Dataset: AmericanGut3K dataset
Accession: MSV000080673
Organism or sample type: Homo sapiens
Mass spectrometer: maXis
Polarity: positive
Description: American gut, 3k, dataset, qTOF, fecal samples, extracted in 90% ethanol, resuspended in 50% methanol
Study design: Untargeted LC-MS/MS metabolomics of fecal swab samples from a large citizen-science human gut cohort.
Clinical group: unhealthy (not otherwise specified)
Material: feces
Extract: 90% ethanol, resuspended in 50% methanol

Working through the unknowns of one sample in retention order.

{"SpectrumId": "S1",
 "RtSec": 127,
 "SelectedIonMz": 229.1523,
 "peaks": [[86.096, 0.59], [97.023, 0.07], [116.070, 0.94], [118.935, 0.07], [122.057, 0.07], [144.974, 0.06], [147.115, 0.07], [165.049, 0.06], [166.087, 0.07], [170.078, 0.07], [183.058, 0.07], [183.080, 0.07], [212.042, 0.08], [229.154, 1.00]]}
Likely formula C11H20N2O3 ([M+H]+, ion C11H21N2O3+). This scan alone may not settle the call.
Peak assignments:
229.154 = C11H21N2O3+ precursor
116.070 = C5H10NO2+
86.096 = C5H12N+
Chance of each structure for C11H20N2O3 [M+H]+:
0.16 H-Ile-Pro-OH, CCC(C)C(N)C(=O)N1CCCC1C(=O)O
0.12 Leucylproline, CC(C)CC(N)C(=O)N1CCCC1C(=O)O
0.72 other

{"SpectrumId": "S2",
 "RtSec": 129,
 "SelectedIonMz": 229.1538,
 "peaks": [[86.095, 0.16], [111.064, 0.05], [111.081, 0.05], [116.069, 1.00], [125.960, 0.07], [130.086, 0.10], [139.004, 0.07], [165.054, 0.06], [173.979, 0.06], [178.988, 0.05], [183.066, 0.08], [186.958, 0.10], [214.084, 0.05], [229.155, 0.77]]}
Low-mass fragments fit 116.069 C5H10NO2+, 86.095 C5H12N+. Formula candidates: C11H21N2O3+, score 0.25. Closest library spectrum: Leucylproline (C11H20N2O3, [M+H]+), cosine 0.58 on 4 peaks; too weak to name it.

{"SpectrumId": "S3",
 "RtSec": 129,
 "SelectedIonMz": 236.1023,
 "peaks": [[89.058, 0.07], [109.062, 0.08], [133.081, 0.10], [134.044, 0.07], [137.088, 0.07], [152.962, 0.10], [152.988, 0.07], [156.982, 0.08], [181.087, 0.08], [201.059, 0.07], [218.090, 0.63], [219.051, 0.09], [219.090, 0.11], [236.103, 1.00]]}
Formula candidates: C11H14N3O3+, score 0.46.

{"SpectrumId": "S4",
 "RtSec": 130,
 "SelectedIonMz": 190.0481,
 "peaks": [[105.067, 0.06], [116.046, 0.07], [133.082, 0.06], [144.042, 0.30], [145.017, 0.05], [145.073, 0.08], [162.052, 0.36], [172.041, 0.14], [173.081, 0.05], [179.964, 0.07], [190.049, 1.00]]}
Composition C10H8NO3+; not identified further. This scan alone may not settle the call.

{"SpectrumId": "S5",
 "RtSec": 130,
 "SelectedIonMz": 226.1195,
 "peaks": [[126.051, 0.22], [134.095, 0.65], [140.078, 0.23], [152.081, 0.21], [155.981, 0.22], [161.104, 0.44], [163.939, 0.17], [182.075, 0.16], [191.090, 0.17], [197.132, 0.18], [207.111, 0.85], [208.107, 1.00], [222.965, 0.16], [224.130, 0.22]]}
Low-mass fragments fit 134.095 C9H12N+.

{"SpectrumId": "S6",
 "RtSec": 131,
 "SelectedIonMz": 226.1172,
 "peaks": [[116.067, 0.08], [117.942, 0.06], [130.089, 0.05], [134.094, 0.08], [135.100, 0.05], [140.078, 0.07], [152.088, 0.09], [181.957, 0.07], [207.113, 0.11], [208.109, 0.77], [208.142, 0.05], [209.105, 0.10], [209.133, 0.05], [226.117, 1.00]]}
Tentative composition C10H16N3O3+. This scan alone may not settle the call.

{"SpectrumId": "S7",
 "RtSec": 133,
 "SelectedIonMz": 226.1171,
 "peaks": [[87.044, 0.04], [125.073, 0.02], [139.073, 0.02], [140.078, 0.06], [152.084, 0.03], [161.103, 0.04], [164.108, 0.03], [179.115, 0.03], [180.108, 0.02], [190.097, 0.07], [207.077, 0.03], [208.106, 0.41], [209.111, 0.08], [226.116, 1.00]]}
Tentative composition C10H16N3O3+.
Peak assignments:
226.116 = C10H16N3O3+ precursor
208.106 = C10H14N3O2+
190.097 = C10H12N3O+
87.044 = C4H7O2+

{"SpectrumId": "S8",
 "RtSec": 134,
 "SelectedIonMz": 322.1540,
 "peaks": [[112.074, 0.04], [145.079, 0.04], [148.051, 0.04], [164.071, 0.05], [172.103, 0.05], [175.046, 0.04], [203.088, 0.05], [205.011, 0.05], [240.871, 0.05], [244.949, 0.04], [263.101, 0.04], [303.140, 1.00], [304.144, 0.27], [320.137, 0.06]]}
Likely formula C19H19N3O2 ([M+H]+, ion C19H20N3O2+).

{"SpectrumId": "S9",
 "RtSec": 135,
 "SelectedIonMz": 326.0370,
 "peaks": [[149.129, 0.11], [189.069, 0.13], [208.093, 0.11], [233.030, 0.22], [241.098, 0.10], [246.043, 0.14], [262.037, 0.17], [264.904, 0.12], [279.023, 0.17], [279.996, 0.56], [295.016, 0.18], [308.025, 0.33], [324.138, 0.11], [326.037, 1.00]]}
Tentative composition C11H12N5O3S2+. This scan alone may not settle the call.

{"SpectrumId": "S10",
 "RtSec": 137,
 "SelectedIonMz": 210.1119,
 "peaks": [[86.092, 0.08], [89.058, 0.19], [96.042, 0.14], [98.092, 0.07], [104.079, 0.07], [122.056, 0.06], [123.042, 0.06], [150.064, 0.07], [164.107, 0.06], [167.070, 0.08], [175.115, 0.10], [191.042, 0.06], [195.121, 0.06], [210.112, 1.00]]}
Likely formula C11H15NO3 ([M+H]+, ion C11H16NO3+).

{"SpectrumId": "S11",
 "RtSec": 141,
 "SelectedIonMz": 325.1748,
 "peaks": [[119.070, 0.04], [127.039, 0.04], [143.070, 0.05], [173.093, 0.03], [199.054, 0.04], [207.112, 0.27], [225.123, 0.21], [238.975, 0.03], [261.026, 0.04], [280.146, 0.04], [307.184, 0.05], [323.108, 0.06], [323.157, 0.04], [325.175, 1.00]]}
Tentative composition C16H25N2O5+. This scan alone may not settle the call.
Peak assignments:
325.175 = C16H25N2O5+ precursor
225.123 = C11H17N2O3+
207.112 = C11H15N2O2+
143.070 = C7H11O3+
127.039 = C6H7O3+
119.070 = C5H11O3+

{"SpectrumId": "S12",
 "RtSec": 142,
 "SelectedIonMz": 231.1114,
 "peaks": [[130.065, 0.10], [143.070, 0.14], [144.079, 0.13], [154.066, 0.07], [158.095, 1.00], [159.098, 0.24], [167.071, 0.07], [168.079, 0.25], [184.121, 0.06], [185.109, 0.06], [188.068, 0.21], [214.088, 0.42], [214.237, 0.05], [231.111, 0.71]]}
Likely Tetrahydroharman-3-carboxylic acid, CC1NC(C(=O)O)Cc2c1[nH]c1ccccc21 (C13H14N2O2, [M+H]+). This scan alone may not settle the call.
Peak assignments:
231.111 = C13H15N2O2+ precursor
188.068 = C11H10NO2+
168.079 = C12H10N+
158.095 = C11H12N+
144.079 = C10H10N+
130.065 = C9H8N+ indolylmethyl (quinolinium)
Chance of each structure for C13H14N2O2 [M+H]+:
0.80 Tetrahydroharman-3-carboxylic acid, CC1NC(C(=O)O)Cc2c1[nH]c1ccccc21
0.20 other

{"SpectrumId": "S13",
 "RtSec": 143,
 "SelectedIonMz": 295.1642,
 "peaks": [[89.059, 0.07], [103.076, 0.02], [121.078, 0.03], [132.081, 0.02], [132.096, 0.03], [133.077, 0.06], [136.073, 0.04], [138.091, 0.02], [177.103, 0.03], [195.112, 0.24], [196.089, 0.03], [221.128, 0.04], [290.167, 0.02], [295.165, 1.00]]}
[M+H]+ of C15H22N2O4; a weak lead is H-Tyr-Ile-OH, CCC(C)C(NC(=O)C(N)Cc1ccc(O)cc1)C(=O)O or something close to it. This scan alone may not settle the call.
Peak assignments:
295.165 = C15H23N2O4+ precursor
221.128 = C12H17N2O2+
195.112 = C10H15N2O2+
138.091 = C8H12NO+
132.081 = C9H10N+

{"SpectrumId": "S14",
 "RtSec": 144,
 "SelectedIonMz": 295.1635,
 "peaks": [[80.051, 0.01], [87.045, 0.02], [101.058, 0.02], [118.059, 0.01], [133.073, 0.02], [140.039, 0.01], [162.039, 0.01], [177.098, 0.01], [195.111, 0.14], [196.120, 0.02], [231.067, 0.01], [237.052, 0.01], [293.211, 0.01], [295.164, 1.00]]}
Tentative composition C15H23N2O4+.
Peak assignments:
295.164 = C15H23N2O4+ precursor
196.120 = C10H16N2O2+•
195.111 = C10H15N2O2+

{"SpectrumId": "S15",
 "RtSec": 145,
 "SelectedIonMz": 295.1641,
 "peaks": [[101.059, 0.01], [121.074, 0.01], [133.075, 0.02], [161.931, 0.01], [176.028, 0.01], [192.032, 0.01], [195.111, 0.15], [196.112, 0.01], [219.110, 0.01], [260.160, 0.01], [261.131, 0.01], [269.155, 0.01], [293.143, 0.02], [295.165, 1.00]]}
Likely formula C15H22N2O4 ([M+H]+, ion C15H23N2O4+).
Peak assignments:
295.165 = C15H23N2O4+ precursor
219.110 = C12H15N2O2+
195.111 = C10H15N2O2+
133.075 = C8H9N2+
101.059 = C5H9O2+

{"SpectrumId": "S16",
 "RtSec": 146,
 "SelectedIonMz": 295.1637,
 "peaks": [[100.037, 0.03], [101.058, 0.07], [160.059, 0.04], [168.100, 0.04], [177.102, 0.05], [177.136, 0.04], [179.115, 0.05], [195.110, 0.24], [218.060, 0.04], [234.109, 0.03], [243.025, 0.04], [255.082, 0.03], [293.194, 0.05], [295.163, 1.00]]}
Composition C15H23N2O4+; not identified further. This scan alone may not settle the call.

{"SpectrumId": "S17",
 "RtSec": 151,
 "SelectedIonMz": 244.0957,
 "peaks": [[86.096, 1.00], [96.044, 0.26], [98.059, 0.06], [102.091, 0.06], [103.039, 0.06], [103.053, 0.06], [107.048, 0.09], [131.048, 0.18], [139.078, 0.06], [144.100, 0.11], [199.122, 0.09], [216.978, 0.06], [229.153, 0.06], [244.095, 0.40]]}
Tentative composition C14H14NO3+.

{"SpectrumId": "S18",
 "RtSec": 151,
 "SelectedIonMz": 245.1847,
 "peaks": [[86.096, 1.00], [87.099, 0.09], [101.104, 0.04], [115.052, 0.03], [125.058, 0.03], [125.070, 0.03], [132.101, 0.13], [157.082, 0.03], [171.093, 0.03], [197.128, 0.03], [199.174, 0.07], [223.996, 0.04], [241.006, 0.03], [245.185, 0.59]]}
Likely formula C12H24N2O3 ([M+H]+, ion C12H25N2O3+). This scan alone may not settle the call.
Peak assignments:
245.185 = C12H25N2O3+ precursor
132.101 = C6H14NO2+
86.096 = C5H12N+
Chance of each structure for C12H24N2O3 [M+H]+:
0.21 Leucylleucine, CC(C)CC(N)C(=O)NC(CC(C)C)C(=O)O
0.06 H-Leu-Ile-OH, CCC(C)C(NC(=O)C(N)CC(C)C)C(=O)O
0.04 H-Ile-Leu-OH, CCC(C)C(N)C(=O)NC(CC(C)C)C(=O)O
0.69 other

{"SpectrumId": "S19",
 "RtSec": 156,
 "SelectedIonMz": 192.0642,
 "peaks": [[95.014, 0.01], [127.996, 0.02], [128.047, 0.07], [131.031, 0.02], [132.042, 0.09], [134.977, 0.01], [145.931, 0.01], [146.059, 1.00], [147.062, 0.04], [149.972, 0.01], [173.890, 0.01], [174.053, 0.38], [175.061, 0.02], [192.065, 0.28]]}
Likely (2-oxo-2,3-dihydro-1H-indol-3-yl)acetic acid, O=C(O)CC1C(O)=Nc2ccccc21 (C10H9NO3, [M+H]+).
Peak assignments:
192.065 = C10H10NO3+ precursor
174.053 = C10H8NO2+
146.059 = C9H8NO+
Chance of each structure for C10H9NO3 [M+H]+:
0.78 (2-oxo-2,3-dihydro-1H-indol-3-yl)acetic acid, O=C(O)CC1C(O)=Nc2ccccc21
0.03 4-hydroxy-1,2-dihydroquinoline-2-carboxylic acid, O=C(O)C1C=C(O)c2ccccc2N1
0.19 other

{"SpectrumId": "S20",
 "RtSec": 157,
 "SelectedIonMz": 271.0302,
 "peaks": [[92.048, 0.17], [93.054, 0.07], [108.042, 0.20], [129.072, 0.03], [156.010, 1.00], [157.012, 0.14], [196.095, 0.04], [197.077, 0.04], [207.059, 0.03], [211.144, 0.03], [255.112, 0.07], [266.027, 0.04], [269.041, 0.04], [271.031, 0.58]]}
[M+H]+ of C9H10N4O2S2; best candidate, uncertain: sulfamethizole, Cc1nnc(NS(=O)(=O)c2ccc(N)cc2)s1. This scan alone may not settle the call.
Peak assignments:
271.031 = C9H11N4O2S2+ precursor
156.010 = C6H6NO2S+
108.042 = C4H4N4+•
92.048 = C6H6N+
Chance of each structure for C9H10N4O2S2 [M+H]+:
0.61 sulfamethizole, Cc1nnc(NS(=O)(=O)c2ccc(N)cc2)s1
0.39 other

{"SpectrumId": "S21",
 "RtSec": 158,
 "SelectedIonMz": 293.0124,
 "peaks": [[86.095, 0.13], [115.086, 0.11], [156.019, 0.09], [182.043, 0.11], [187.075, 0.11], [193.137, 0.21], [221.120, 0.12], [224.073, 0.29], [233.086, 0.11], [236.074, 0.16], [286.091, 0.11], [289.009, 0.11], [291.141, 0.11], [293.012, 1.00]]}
Composition C9H10N4NaO2S2+; not identified further. This ion alone may not settle the call. Some main peaks are unassigned, so the spectrum may be mixed.

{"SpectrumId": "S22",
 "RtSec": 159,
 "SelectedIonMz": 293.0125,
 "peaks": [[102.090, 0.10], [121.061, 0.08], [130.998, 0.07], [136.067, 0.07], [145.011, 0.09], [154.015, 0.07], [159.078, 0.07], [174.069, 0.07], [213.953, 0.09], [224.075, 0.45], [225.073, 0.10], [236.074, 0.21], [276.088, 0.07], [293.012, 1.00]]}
Composition C9H10N4NaO2S2+; not identified further. This ion alone may not settle the call.

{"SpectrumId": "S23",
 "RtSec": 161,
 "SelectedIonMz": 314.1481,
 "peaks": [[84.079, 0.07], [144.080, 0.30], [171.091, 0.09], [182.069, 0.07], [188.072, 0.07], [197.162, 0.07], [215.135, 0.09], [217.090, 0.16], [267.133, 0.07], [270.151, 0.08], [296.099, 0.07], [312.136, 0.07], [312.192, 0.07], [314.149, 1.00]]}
Tentative composition C17H20N3O3+.

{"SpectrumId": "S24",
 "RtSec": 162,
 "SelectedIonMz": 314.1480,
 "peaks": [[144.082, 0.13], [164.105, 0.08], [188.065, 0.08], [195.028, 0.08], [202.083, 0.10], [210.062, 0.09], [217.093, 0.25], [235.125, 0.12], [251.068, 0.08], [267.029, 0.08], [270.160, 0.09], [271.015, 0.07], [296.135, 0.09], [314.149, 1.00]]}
Unknown.

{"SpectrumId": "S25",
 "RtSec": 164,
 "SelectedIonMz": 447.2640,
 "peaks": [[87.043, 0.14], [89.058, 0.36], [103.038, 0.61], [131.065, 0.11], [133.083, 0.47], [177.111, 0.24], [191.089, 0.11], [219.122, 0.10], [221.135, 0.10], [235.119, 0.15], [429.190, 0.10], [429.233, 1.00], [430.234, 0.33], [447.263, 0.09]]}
Low-mass fragments fit 103.038 C4H7O3+, 89.058 C4H9O2+, 87.043 C4H7O2+.

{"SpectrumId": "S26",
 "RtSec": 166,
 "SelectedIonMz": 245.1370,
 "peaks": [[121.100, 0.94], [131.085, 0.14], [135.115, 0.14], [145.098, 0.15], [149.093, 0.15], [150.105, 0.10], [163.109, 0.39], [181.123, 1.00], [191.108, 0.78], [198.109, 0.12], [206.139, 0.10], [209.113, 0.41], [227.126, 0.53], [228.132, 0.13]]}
Composition C12H21O5+; not identified further. This ion alone may not settle the call.

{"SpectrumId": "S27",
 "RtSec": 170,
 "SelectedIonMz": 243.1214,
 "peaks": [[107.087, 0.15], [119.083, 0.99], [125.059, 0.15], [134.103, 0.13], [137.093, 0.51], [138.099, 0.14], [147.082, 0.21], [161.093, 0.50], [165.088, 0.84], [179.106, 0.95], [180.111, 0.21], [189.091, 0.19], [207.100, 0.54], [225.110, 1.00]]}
Composition C12H19O5+; not identified further. This ion alone may not settle the call.

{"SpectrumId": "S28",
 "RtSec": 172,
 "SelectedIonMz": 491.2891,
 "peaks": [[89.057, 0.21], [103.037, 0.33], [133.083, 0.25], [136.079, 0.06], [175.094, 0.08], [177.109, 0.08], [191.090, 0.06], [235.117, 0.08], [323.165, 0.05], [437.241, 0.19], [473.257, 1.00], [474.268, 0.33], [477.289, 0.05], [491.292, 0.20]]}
Tentative composition C28H44O5P+. This spectrum alone may not be enough to confirm it. Some main peaks are unassigned, so the spectrum may be mixed.

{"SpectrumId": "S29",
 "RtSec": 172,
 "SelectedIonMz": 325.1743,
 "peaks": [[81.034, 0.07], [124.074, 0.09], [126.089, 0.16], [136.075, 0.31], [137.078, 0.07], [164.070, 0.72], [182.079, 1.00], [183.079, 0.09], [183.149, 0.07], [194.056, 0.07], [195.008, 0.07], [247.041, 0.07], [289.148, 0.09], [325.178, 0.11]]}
Tentative composition C16H25N2O5+.
Peak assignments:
183.149 = C10H19N2O+
182.079 = C9H12NO3+
164.070 = C9H10NO2+
136.075 = C8H10NO+
